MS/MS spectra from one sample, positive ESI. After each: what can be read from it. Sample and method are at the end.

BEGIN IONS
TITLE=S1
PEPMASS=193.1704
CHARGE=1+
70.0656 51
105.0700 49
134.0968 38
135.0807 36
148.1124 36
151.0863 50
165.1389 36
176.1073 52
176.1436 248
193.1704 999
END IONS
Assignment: Ion C12H21N2+, likely [M+H]+ of C12H20N2; structure open. (p = 0.74). Observed at 3.1 min.
Fragment ions: 70.0656 = C4H8N+; 105.0700 = C8H9+ (C4H12N2 lost); 134.0968 = C9H12N+ (C3H9N lost); 148.1124 = C10H14N+ (C2H7N lost); 165.1389 = C10H17N2+ (C2H4 lost); 176.1436 = C12H18N+ (NH3 lost); 193.1704 = C12H21N2+ precursor

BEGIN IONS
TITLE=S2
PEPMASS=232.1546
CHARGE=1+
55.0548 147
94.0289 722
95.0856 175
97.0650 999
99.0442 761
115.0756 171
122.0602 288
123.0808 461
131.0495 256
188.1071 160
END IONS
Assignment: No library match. Candidate ion formulas, none certain: C11H22NO4+ (83% of fragment height). Under C11H22NO4+: fragments: 123.0808 C8H11O+, 122.0602 C7H8NO+, 115.0756 C6H11O2+, 99.0442 C5H7O2+, 97.0650 C6H9O+, 95.0856 C7H11+, 94.0289 C5H4NO+, 55.0548 C4H7+. Observed at 3.1 min.

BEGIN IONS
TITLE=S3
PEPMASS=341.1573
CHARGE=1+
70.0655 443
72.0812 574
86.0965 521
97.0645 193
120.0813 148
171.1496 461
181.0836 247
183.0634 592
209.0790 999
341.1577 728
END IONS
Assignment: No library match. Candidate ion formulas, none certain: C13H21N6O5+ (81% of fragment height). Fragments with one fitting formula: 171.1496 C9H19N2O+, 120.0813 C8H10N+, 86.0965 C5H12N+, 72.0812 C4H10N+, 70.0655 C4H8N+. Possible markers: 86.0965 (leucine or isoleucine immonium), 70.0655 (proline immonium). Observed at 2.9 min.

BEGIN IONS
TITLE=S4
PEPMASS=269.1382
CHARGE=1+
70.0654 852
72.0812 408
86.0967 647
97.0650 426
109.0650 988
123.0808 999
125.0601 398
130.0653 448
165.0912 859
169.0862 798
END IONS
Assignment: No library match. No confident formula. Neutral losses: C6H10O4 to 123.0808. Fragments with one fitting formula: 130.0653 C9H8N+, 125.0601 C7H9O2+, 123.0808 C8H11O+, 109.0650 C7H9O+, 97.0650 C6H9O+, 86.0967 C5H12N+, 72.0812 C4H10N+, 70.0654 C4H8N+. Possible markers: 130.0653 (indole methylene), 86.0967 (leucine or isoleucine immonium), 70.0654 (proline immonium). Observed at 3.1 min.

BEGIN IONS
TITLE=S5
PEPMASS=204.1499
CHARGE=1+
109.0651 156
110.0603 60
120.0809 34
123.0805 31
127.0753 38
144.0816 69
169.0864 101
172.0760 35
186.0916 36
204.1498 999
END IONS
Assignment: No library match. No confident formula. Fragments with one fitting formula: 120.0809 C8H10N+. Possible markers: 120.0809 (phenylalanine immonium). Observed at 3.0 min.

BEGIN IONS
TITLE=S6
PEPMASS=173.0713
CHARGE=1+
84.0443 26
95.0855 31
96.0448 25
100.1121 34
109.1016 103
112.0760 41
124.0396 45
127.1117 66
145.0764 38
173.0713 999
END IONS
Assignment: Ion formula probably C10H9N2O+. This spectrum alone may not be enough to confirm it. Observed at 3.0 min.

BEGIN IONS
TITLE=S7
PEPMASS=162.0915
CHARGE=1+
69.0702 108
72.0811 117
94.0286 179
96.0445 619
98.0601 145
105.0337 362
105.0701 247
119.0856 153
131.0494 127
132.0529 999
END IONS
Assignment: Ion formula C10H12NO+; adduct and structure open. (p = 0.98). Observed at 3.1 min.
Fragment ions: 69.0702 = C5H9+ (C5H3NO lost); 94.0286 = C5H4NO+ (C5H8 lost); 96.0445 = C5H6NO+ (C5H6 lost); 98.0601 = C5H8NO+ (C5H4 lost); 105.0337 = C7H5O+ (C3H7N lost); 105.0701 = C8H9+ (C2H3NO lost); 119.0856 = C9H11+ (HNCO lost); 131.0494 = C9H7O+ (CH5N lost)

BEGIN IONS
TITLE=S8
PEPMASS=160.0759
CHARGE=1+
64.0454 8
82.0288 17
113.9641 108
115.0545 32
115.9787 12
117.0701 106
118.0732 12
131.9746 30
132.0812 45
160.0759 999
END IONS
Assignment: Ion formula C10H10NO+; adduct and structure open. (p = 1.00). Observed at 2.9 min.
Chance of each structure for C10H9NO [M+H]+: 3-phenyl-1H-pyrrol-2-ol, Oc1[nH]ccc1-c1ccccc1: 0.12; none of these: 0.88
Fragment ions: 82.0288 = C4H4NO+ (C6H6 lost); 115.0545 = C9H7+ (CH3NO lost); 117.0701 = C9H9+ (HNCO lost); 132.0812 = C9H10N+ (CO lost); 160.0759 = C10H10NO+ precursor

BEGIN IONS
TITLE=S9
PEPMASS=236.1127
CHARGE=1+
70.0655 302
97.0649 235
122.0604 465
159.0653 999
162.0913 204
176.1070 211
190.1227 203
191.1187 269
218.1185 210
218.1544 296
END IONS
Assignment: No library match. Candidate ion formulas, none certain: C9H18NO6+ (37% of fragment height). Fragments with one fitting formula: 159.0653 C7H11O4+, 97.0649 C6H9O+, 70.0655 C4H8N+. Possible markers: 70.0655 (proline immonium). Observed at 2.9 min.

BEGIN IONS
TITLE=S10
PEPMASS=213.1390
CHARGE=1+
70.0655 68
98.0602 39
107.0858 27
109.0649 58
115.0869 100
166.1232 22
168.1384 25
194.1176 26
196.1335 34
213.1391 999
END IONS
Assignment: Ion formula C14H17N2+; adduct and structure open. A better scan would help confirm this. Observed at 2.8 min.

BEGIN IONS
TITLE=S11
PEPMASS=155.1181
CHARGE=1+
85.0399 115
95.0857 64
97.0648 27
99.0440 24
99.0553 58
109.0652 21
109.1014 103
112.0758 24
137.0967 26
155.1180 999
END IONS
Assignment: Ion C8H15N2O+, likely [M+H]+ of C8H14N2O; structure open. (p = 0.86). Observed at 3.0 min.
Chance of each structure for C8H14N2O [M+H]+: 4-pentyl-1,3-dihydroimidazol-2-one, CCCCCc1c[nH]c(=O)[nH]1: 0.13; none of these: 0.87
Fragment ions: 85.0399 = C3H5N2O+ (C5H10 lost); 95.0857 = C7H11+ (CH4N2O lost); 97.0648 = C6H9O+ (C2H6N2 lost); 99.0553 = C4H7N2O+ (C4H8 lost); 109.0652 = C7H9O+ (CH6N2 lost); 112.0758 = C6H10NO+ (C2H5N lost); 155.1180 = C8H15N2O+ precursor

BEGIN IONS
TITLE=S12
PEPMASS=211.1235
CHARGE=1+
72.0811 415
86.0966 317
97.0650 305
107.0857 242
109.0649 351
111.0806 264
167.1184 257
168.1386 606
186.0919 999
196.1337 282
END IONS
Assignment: Ion formula probably C14H15N2+. Another ion of the same compound would help confirm this. Some main peaks are unassigned, so the spectrum may be mixed. Observed at 3.0 min.

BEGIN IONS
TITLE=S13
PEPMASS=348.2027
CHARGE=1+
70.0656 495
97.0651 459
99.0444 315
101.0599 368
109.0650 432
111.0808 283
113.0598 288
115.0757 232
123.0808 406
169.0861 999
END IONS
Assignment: Ion formula probably C16H30NO7+. (p = 0.88). Observed at 3.0 min.
Fragment ions: 97.0651 = C6H9O+; 99.0444 = C5H7O2+; 101.0599 = C5H9O2+; 109.0650 = C7H9O+; 111.0808 = C7H11O+; 113.0598 = C6H9O2+; 115.0757 = C6H11O2+; 123.0808 = C8H11O+; 169.0861 = C9H13O3+

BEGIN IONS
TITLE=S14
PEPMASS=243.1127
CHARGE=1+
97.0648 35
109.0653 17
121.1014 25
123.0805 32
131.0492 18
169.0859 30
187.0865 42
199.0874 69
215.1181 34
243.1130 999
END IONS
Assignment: Ion formula probably C14H15N2O2+. (p = 0.77). Observed at 3.1 min.
Fragment ions: 97.0648 = C6H9O+; 109.0653 = C7H9O+; 123.0805 = C8H11O+; 131.0492 = C9H7O+; 187.0865 = C11H11N2O+ (C3H4O lost); 199.0874 = C12H11N2O+ (C2H4O lost); 215.1181 = C13H15N2O+ (CO lost); 243.1130 = C14H15N2O2+ precursor

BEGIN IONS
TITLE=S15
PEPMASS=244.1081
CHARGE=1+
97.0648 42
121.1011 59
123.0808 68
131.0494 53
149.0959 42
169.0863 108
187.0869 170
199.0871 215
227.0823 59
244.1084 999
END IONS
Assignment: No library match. No confident formula. Neutral losses: NH3 to 227.0823, CH3NO to 199.0871. Fragments with one fitting formula: 169.0863 C9H13O3+, 123.0808 C8H11O+, 121.1011 C9H13+, 97.0648 C6H9O+. Observed at 3.1 min.

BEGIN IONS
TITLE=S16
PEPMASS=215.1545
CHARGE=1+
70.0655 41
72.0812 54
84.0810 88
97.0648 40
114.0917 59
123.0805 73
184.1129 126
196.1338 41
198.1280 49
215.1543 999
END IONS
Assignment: Ion C14H19N2+, likely [M+H]+ of C14H18N2; structure open. (p = 0.77). Observed at 2.9 min.
Fragment ions: 70.0655 = C4H8N+; 72.0812 = C4H10N+; 84.0810 = C5H10N+; 184.1129 = C13H14N+ (CH5N lost); 198.1280 = C14H16N+ (NH3 lost); 215.1543 = C14H19N2+ precursor

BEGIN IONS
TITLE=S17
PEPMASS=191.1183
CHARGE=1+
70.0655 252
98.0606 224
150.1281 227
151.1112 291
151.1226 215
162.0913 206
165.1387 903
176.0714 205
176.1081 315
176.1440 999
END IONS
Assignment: Ion formula probably C11H15N2O+. (p = 0.88). Observed at 2.9 min.
Fragment ions: 70.0655 = C4H8N+; 98.0606 = C5H8NO+ (C6H7N lost); 151.1112 = C10H15O+ (CN2 lost); 162.0913 = C10H12NO+ (CH3N lost)

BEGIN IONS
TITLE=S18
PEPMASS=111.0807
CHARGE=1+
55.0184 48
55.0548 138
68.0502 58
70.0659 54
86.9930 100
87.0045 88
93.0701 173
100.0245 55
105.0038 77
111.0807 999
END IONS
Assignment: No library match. No confident formula. Neutral losses: H2O to 93.0701, C4H8 to 55.0184. Fragments with one fitting formula: 93.0701 C7H9+, 55.0548 C4H7+, 55.0184 C3H3O+. Observed at 3.1 min.

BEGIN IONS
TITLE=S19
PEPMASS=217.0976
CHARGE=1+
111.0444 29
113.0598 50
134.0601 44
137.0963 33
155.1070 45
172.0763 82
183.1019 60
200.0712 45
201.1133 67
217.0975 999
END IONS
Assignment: Ion C12H13N2O2+, likely [M+H]+ of C12H12N2O2; structure open. (p = 0.90). Observed at 2.8 min.
Fragment ions: 111.0444 = C6H7O2+; 113.0598 = C6H9O2+; 134.0601 = C8H8NO+ (C4H5NO lost); 172.0763 = C11H10NO+ (CH3NO lost); 200.0712 = C12H10NO2+ (NH3 lost); 217.0975 = C12H13N2O2+ precursor

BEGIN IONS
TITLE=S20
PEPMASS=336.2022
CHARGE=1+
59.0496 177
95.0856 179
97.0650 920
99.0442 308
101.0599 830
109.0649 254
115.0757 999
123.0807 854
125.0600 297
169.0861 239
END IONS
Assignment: Ion C15H30NO7+, likely [M+NH4]+ of C15H26O7; structure open. (p = 0.88). Observed at 2.9 min.
Fragment ions: 59.0496 = C3H7O+; 95.0856 = C7H11+; 97.0650 = C6H9O+; 99.0442 = C5H7O2+; 101.0599 = C5H9O2+; 109.0649 = C7H9O+; 115.0757 = C6H11O2+; 123.0807 = C8H11O+; 125.0600 = C7H9O2+; 169.0861 = C9H13O3+

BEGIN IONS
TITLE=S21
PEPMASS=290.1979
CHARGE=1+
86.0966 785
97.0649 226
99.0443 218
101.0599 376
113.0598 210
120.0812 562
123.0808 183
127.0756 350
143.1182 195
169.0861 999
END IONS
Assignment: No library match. No confident formula. Fragments with one fitting formula: 143.1182 C7H15N2O+, 127.0756 C7H11O2+, 113.0598 C6H9O2+, 101.0599 C5H9O2+, 99.0443 C5H7O2+, 97.0649 C6H9O+, 86.0966 C5H12N+. Possible markers: 86.0966 (leucine or isoleucine immonium). Observed at 3.1 min.

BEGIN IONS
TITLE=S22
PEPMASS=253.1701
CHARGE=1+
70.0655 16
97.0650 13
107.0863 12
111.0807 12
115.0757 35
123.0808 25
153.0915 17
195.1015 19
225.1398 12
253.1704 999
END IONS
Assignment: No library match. No confident formula. Neutral losses: C2H4 to 225.1398. Fragments with one fitting formula: 70.0655 C4H8N+. Possible markers: 70.0655 (proline immonium). Observed at 3.1 min.

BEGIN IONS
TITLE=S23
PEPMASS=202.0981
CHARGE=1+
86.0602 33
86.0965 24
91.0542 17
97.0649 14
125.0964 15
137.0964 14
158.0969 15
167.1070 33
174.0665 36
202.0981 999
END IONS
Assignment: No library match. No confident formula. Neutral losses: C2H4 to 174.0665. Fragments with one fitting formula: 167.1070 C10H15O2+, 158.0969 C11H12N+, 137.0964 C9H13O+, 125.0964 C8H13O+, 97.0649 C6H9O+, 91.0542 C7H7+, 86.0965 C5H12N+, 86.0602 C4H8NO+. Possible markers: 91.0542 (benzyl or tropylium), 86.0965 (leucine or isoleucine immonium). Observed at 2.9 min.

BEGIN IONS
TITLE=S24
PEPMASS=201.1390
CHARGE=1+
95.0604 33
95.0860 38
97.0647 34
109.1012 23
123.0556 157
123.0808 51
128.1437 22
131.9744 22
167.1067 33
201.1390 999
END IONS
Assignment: Ion formula probably C13H17N2+. A better scan would help confirm this. Observed at 3.1 min.

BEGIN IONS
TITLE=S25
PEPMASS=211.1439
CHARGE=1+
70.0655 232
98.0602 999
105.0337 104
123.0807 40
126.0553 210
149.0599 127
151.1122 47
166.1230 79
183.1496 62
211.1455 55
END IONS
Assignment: Ion C11H19N2O2+, likely [M+H]+ of C11H18N2O2; structure open. Likely class: Carboxylic acids and derivatives. (p = 0.87). Observed at 3.1 min.
Fragment ions: 70.0655 = C4H8N+; 98.0602 = C5H8NO+; 105.0337 = C7H5O+; 123.0807 = C8H11O+ (C3H8N2O lost); 126.0553 = C6H8NO2+ (C5H11N lost); 151.1122 = C10H15O+ (CH4N2O lost); 166.1230 = C10H16NO+ (CH3NO lost); 183.1496 = C10H19N2O+ (CO lost); 211.1455 = C11H19N2O2+ precursor

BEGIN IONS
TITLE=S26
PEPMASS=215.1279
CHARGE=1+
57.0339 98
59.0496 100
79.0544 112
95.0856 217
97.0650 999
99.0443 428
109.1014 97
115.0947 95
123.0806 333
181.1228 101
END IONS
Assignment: Ion C11H19O4+, likely [M+H]+ of C11H18O4; structure open. (p = 0.71). Observed at 3.1 min.
Fragment ions: 57.0339 = C3H5O+; 59.0496 = C3H7O+; 79.0544 = C6H7+; 95.0856 = C7H11+; 97.0650 = C6H9O+; 99.0443 = C5H7O2+; 109.1014 = C8H13+; 123.0806 = C8H11O+ (C3H8O3 lost)

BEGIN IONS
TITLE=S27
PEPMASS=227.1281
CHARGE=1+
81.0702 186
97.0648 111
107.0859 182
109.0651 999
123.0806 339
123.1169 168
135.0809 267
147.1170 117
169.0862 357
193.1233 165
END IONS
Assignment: Ion C12H19O4+, likely [M+H]+ of C12H18O4; structure open. (p = 0.86). Observed at 3.1 min.
Fragment ions: 81.0702 = C6H9+; 97.0648 = C6H9O+; 107.0859 = C8H11+; 109.0651 = C7H9O+; 123.0806 = C8H11O+; 123.1169 = C9H15+; 135.0809 = C9H11O+ (C3H8O3 lost); 147.1170 = C11H15+ (CH4O4 lost); 169.0862 = C9H13O3+ (C3H6O lost)

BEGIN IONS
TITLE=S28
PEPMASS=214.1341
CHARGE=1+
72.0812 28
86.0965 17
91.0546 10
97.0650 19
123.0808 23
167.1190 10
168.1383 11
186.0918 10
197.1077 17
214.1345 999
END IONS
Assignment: Ion formula probably C13H16N3+. A better scan would help confirm this. Observed at 3.0 min.

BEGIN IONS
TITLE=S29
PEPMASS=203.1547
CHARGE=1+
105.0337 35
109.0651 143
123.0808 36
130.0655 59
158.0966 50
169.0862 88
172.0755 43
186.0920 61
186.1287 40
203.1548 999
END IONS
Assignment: Ion formula probably C13H19N2+. A better scan would help confirm this. Observed at 3.0 min.

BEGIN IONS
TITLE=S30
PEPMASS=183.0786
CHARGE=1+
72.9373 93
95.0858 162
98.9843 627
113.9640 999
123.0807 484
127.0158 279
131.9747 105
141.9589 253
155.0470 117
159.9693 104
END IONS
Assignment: Ion formula C6H16O4P+; adduct and structure open. Some main peaks are unassigned, so the spectrum may be mixed. Observed at 3.1 min.

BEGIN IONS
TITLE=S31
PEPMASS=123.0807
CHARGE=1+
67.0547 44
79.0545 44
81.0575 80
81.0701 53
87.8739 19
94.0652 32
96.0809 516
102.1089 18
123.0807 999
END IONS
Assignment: Ion C8H11O+, likely [M+H]+ of C8H10O; structure open. Observed at 3.0 min.

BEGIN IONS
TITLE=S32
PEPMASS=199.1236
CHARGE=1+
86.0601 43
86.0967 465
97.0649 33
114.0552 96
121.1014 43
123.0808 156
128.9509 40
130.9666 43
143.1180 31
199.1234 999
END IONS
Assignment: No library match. No confident formula. Fragments with one fitting formula: 121.1014 C9H13+. Observed at 3.0 min.

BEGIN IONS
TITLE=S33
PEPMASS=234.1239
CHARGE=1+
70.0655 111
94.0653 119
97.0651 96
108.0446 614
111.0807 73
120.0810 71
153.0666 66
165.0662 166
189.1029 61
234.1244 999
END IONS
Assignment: Ion C12H16N3O2+, likely [M+H]+ of C12H15N3O2; structure open. (p = 0.70). Observed at 2.8 min.
Fragment ions: 70.0655 = C4H8N+; 94.0653 = C6H8N+; 97.0651 = C6H9O+; 108.0446 = C6H6NO+; 111.0807 = C7H11O+; 120.0810 = C8H10N+; 153.0666 = C7H9N2O2+ (C5H7N lost); 165.0662 = C8H9N2O2+ (C4H7N lost); 189.1029 = C11H13N2O+ (CH3NO lost); 234.1244 = C12H16N3O2+ precursor

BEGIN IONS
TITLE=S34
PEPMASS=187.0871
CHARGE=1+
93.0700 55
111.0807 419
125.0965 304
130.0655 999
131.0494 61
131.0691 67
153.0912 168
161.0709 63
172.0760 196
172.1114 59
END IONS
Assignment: Ion formula probably C11H11N2O+. A better scan would help confirm this. Observed at 2.8 min.

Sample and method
Source: Homo sapiens
Acquired on: Q Exactive
Study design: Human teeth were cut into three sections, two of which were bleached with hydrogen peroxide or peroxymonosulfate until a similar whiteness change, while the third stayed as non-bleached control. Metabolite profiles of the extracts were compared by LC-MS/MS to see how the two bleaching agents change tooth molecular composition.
Material: tooth crown (enamel and dentin)
Treatment: peroxymonosulfate bleaching
Method: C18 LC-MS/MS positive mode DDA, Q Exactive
Dataset: phase 3 300 human teeth samples
